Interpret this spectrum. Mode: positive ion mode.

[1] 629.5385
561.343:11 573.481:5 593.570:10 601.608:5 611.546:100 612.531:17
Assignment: Reads as inorganic or metal-containing ion. (p = 0.65). RT 12.5 min.

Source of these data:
Source given for the study: soil microbial community
Mass spectrometer: LTQ Orbitrap Velos Pro
Material: arid grassland soil
Time: 10 min after wet-up
Treatment: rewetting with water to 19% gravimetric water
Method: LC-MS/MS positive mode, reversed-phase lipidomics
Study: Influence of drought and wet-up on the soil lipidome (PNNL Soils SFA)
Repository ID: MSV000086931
